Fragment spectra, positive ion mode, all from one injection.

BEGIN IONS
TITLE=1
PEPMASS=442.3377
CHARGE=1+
59.0497 100 C3H7O+
117.0911 48 C6H13O2+
175.1331 18 C9H19O3+
57.0340 7 C3H5O+
233.1749 5 C12H25O4+
425.3114 5 C21H45O8+ loss of NH3
60.0530 4
118.0944 3
115.0755 3
END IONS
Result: [M+NH4]+ of C21H44O8, probably PPG (7), CC(O)COC(C)COC(C)COC(C)COC(C)COC(C)COC(C)CO. Likely class: Organooxygen compounds. Estimated probability 0.86. Eluted at 3.8 min.
Candidates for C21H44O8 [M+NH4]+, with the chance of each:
PPG (7), CC(O)COC(C)COC(C)COC(C)COC(C)COC(C)COC(C)CO: 86%
CC(O)COCC(C)OCC(C)OCC(C)OCC(C)OCC(C)OCC(C)O: 3%
something else: 11%

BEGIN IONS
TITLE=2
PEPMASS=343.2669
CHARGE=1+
95.0160 100 C2H7O2S+
325.2558 34 C20H37OS+ loss of H2O
95.0856 20 C7H11+
81.0701 17 C6H9+
77.0056 16 C2H5OS+
326.2584 12
109.1013 12 C8H13+
67.0547 10 C5H7+
69.0703 9 C5H9+
83.0857 7 C6H11+
END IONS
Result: Tentative composition C20H39O2S+. Estimated probability 0.62. Eluted at 3.9 min.
Candidates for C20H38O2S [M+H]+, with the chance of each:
CCCCCC=CCC=CCCCCCCCCS(=O)CCO (in silico): 16%
something else: 84%

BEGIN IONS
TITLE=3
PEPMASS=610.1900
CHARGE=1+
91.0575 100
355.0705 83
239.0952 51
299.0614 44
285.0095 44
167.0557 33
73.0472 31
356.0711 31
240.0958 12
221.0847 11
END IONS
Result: Reads as siloxane background ion. Estimated probability 0.95. Eluted at 4.1 min.

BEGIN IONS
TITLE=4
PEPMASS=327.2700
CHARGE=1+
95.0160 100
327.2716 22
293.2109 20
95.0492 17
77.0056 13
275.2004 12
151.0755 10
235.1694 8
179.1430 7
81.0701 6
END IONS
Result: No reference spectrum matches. Formula: undetermined. Fragments with one fitting formula: 81.0701 C6H9+. Eluted at 4.2 min.

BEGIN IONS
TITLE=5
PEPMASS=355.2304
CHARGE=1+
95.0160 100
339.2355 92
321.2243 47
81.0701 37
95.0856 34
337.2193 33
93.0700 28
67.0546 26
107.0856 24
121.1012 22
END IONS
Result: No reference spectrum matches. Candidate ion formulas, none certain: C20H35O3S+ (100% of fragment height). Assuming C20H35O3S+: main product ions: 337.2193 C20H33O2S+, 121.1012 C9H13+, 107.0856 C8H11+, 95.0856 C7H11+, 95.0160 C2H7O2S+, 93.0700 C7H9+, 81.0701 C6H9+, 67.0546 C5H7+. Neutral losses: H2O to 337.2193. Eluted at 3.9 min.

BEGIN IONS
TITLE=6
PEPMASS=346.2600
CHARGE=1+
95.0160 100
95.0857 71 C7H11+
81.0702 67 C6H9+
99.0442 54 C5H7O2+
95.0493 49 C6H7O+
97.0129 48 CH5O5+
109.1013 46 C8H13+
85.0650 35 C5H9O+
67.0547 30 C5H7+
113.0599 29 C6H9O2+
END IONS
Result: The ion is C18H36NO5+. This ion alone may not settle the call. Estimated probability 0.94. Eluted at 4.0 min.

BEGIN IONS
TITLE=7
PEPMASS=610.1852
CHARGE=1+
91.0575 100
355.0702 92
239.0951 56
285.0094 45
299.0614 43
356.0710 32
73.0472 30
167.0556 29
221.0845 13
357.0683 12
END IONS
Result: Reads as siloxane background ion. Estimated probability 0.95. Eluted at 3.9 min.

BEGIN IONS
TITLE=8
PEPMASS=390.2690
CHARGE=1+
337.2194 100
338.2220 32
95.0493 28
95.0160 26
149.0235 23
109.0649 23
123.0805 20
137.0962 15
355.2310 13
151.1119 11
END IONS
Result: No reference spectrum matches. Formula: undetermined. Neutral losses: H2O + NH3 to 355.2310. Eluted at 4.2 min.

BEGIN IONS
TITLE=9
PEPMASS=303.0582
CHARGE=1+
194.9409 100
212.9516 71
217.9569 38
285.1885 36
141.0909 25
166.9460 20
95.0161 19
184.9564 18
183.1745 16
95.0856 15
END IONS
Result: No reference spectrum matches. Formula: undetermined. Fragments with one fitting formula: 95.0856 C7H11+. Eluted at 3.7 min.

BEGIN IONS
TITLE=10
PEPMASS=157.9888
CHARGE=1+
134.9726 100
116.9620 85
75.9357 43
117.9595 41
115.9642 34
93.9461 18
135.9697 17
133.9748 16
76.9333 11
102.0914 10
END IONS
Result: Reads as inorganic or metal-containing ion. Estimated probability 0.80. Eluted at 4.3 min.

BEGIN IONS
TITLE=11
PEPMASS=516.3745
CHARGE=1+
115.0754 100 C6H11O2+
97.0649 28 C6H9O+
59.0497 20 C3H7O+
57.0341 9 C3H5O+
173.1173 9 C9H17O3+
69.0704 7 C5H9+
231.1591 7 C12H23O4+
117.0910 7 C6H13O2+
116.0787 6
115.9642 5
END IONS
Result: Tentative composition C24H54NO10+. This spectrum alone may not be enough to confirm it. Estimated probability 0.65. Eluted at 3.8 min.

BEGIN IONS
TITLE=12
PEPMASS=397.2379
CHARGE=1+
397.2385 100 C25H33O4+ (precursor)
379.2284 6 C25H31O3+ loss of H2O
97.0649 4 C6H9O+
95.0855 3 C7H11+
71.0495 3 C4H7O+
74.0968 3
81.0702 3 C6H9+
123.0802 3 C8H11O+
55.0549 3 C4H7+
99.0442 3 C5H7O2+
END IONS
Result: Tentative composition C25H33O4+. Estimated probability 0.81. Eluted at 3.8 min.

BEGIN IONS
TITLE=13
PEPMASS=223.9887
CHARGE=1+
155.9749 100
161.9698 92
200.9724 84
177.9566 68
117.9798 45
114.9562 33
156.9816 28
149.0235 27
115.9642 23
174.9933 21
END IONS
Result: Reads as inorganic or metal-containing ion. Estimated probability 0.65. Eluted at 4.1 min.

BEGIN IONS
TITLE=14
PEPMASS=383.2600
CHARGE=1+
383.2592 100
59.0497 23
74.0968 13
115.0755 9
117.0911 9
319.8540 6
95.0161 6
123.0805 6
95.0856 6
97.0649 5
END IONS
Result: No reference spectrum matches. Formula: undetermined. Fragments with one fitting formula: 95.0856 C7H11+, 74.0968 C4H12N+, 59.0497 C3H7O+. Eluted at 3.8 min.

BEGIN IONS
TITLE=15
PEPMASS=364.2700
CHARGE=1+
95.0160 100
81.0701 52 C6H9+
95.0856 43 C7H11+
69.0703 32 C5H9+
67.0547 31 C5H7+
85.0650 29 C5H9O+
55.0548 26 C4H7+
71.0495 26 C4H7O+
138.0551 25
99.0441 24 C5H7O2+
END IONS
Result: The ion is C18H38NO6+. Estimated probability 0.99. Eluted at 4.2 min.

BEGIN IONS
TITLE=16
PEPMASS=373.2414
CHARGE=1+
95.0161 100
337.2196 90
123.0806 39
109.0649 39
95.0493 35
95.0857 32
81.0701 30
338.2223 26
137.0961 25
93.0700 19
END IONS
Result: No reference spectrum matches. Formula: undetermined. Neutral losses: 2 H2O to 337.2196. Fragments with one fitting formula: 95.0857 C7H11+, 93.0700 C7H9+, 81.0701 C6H9+. Eluted at 3.9 min.

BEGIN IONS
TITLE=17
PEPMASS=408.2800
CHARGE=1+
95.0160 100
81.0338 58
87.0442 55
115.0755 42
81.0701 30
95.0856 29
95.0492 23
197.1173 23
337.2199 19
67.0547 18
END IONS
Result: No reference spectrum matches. Formula: undetermined. Fragments with one fitting formula: 95.0856 C7H11+, 87.0442 C4H7O2+, 81.0701 C6H9+, 81.0338 C5H5O+, 67.0547 C5H7+. Eluted at 4.3 min.

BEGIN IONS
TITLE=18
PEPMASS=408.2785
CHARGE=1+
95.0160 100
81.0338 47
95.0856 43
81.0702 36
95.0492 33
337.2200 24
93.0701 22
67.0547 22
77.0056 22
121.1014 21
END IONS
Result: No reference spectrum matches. Candidate ion formulas, none certain: C20H42NO5S+ (100% of fragment height). Assuming C20H42NO5S+: fragments: 337.2200 C20H33O2S+, 121.1014 C9H13+, 95.0856 C7H11+, 95.0492 C6H7O+, 95.0160 C2H7O2S+, 93.0701 C7H9+, 81.0702 C6H9+, 81.0338 C5H5O+, 77.0056 C2H5OS+, 67.0547 C5H7+. Eluted at 4.0 min.

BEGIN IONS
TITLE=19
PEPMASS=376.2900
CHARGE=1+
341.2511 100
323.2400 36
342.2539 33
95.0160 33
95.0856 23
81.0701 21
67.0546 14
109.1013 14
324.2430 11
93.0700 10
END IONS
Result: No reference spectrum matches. Formula: undetermined. Fragments with one fitting formula: 109.1013 C8H13+, 95.0856 C7H11+, 93.0700 C7H9+, 81.0701 C6H9+, 67.0546 C5H7+. Eluted at 4.1 min.

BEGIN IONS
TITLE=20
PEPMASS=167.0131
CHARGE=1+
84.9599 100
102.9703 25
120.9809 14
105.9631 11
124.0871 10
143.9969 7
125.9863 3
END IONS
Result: Reads as inorganic or metal-containing ion. Estimated probability 0.80. Eluted at 4.0 min.

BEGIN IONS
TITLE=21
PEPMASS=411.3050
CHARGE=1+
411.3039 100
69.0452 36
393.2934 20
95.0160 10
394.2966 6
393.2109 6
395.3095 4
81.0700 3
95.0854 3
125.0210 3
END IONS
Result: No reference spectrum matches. Candidate ion formulas, none certain: C23H43N2O2S+ (77% of fragment height). Neutral losses: H2O to 393.2934. Fragments with one fitting formula: 95.0854 C7H11+, 81.0700 C6H9+, 69.0452 C3H5N2+. Eluted at 3.8 min.

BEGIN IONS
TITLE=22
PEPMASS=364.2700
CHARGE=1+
95.0160 100
101.0599 72 C5H9O2+
81.0702 49 C6H9+
95.0857 44 C7H11+
85.0650 35 C5H9O+
97.0650 31 C6H9O+
99.0442 30 C5H7O2+
71.0495 27 C4H7O+
69.0703 27 C5H9+
67.0547 27 C5H7+
END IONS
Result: C18H38NO6+; most likely C18H34O6 as [M+NH4]+. No structure assigned. Estimated probability 0.97. Eluted at 4.0 min.

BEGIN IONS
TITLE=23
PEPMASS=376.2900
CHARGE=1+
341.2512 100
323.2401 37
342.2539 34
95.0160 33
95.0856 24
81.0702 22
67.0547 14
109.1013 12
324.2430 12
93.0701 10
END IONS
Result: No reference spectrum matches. Formula: undetermined. Neutral losses: H2O + NH3 to 341.2512. Fragments with one fitting formula: 109.1013 C8H13+, 95.0856 C7H11+, 93.0701 C7H9+, 81.0702 C6H9+, 67.0547 C5H7+. Eluted at 4.2 min.

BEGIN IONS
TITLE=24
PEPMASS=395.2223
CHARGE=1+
395.2230 100 C25H31O4+ (precursor)
87.0442 39 C4H7O2+
59.0497 34 C3H7O+
379.2275 7
117.0910 6 C6H13O2+
377.2119 6 C25H29O3+ loss of H2O
95.0161 6
379.3120 3
95.0857 3 C7H11+
57.0340 3 C3H5O+
END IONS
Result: Tentative composition C25H31O4+. Estimated probability 0.63. Eluted at 4.2 min.

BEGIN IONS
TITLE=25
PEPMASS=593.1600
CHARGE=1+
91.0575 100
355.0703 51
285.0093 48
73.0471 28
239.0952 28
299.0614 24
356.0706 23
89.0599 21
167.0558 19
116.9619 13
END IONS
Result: Reads as siloxane background ion. Estimated probability 0.95. Eluted at 4.0 min.

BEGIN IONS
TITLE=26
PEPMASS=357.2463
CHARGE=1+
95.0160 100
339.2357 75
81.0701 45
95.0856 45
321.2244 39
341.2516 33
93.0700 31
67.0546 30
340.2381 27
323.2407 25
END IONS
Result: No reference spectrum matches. Candidate ion formulas, none certain: C20H37O3S+ (92% of fragment height). Assuming C20H37O3S+: fragment formulas: 339.2357 C20H35O2S+, 321.2244 C20H33OS+, 95.0856 C7H11+, 95.0160 C2H7O2S+, 93.0700 C7H9+, 81.0701 C6H9+, 67.0546 C5H7+. Neutral losses: H2O to 339.2357, 2 H2O to 321.2244. Eluted at 4.3 min.

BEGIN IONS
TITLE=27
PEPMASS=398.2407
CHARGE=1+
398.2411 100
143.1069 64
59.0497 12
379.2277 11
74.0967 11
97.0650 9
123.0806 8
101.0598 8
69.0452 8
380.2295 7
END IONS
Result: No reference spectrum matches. Candidate ion formulas, none certain: C18H32N5O5+ (79% of fragment height). Neutral losses: H2O to 380.2295. Fragments with one fitting formula: 74.0967 C4H12N+, 69.0452 C3H5N2+, 59.0497 C3H7O+. Eluted at 4.0 min.

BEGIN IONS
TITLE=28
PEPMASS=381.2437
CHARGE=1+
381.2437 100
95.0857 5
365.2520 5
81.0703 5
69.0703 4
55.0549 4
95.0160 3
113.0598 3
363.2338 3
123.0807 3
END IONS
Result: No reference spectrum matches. Formula: undetermined. Neutral losses: H2O to 363.2338. Fragments with one fitting formula: 95.0857 C7H11+, 81.0703 C6H9+, 69.0703 C5H9+, 55.0549 C4H7+. Eluted at 4.2 min.

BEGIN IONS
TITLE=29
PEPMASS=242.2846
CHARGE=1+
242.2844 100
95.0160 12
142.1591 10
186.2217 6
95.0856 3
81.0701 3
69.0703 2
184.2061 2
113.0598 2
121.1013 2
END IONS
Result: Tentative composition C16H36N+. Eluted at 3.9 min.

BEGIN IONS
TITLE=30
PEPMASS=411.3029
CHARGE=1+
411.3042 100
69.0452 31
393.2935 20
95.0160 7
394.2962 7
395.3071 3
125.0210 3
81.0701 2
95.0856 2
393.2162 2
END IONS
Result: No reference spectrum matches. Formula: undetermined. Neutral losses: H2O to 393.2935. Fragments with one fitting formula: 95.0856 C7H11+, 81.0701 C6H9+, 69.0452 C3H5N2+. Eluted at 3.9 min.

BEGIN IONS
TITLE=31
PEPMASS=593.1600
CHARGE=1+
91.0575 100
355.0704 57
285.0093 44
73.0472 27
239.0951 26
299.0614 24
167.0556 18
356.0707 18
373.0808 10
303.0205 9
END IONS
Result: Reads as siloxane background ion. Estimated probability 0.95. Eluted at 4.2 min.

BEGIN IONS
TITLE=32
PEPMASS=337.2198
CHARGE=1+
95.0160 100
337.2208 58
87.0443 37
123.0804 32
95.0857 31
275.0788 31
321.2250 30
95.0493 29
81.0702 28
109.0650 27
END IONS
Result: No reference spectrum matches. Candidate ion formulas, none certain: C20H33O2S+ (94% of fragment height). Assuming C20H33O2S+: fragments: 123.0804 C8H11O+, 109.0650 C7H9O+, 95.0857 C7H11+, 95.0493 C6H7O+, 95.0160 C2H7O2S+, 87.0443 C4H7O2+, 81.0702 C6H9+. Eluted at 4.1 min.

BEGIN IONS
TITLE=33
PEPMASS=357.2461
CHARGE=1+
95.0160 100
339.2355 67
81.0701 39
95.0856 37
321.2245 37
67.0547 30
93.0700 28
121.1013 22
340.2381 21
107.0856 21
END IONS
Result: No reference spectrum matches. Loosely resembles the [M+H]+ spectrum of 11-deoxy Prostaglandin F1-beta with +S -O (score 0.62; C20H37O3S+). Candidate ion formulas, none certain: C20H37O3S+ (92% of fragment height). Assuming C20H37O3S+: fragment formulas: 339.2355 C20H35O2S+, 321.2245 C20H33OS+, 121.1013 C9H13+, 107.0856 C8H11+, 95.0856 C7H11+, 95.0160 C2H7O2S+, 93.0700 C7H9+, 81.0701 C6H9+, 67.0547 C5H7+. Neutral losses: H2O to 339.2355, 2 H2O to 321.2245. Eluted at 3.7 min.

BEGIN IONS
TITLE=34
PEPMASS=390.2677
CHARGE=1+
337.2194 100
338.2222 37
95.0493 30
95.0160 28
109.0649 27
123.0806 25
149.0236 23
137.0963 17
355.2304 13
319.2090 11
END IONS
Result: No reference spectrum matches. Formula: undetermined. Neutral losses: H2O + NH3 to 355.2304. Eluted at 4.0 min.

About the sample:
Acquired on: Q Exactive
Preparation in this study: Thermo Vanquish UHPLC coupled to Q Exactive, data-dependent acquisition, positive ionisation mode.
Study design: Data set from a Q Exactive LC-MS/MS study of a cyclic peptide natural product, 94NPD2, which is similar to veraguamides. The runs include the sample, related fraction, blanks and a standard mix; no comparison between biological conditions is designed.
Method: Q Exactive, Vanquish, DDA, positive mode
Dataset: cyclic peptide 94NPD2 - positive mode
Keywords: gnps
Accession: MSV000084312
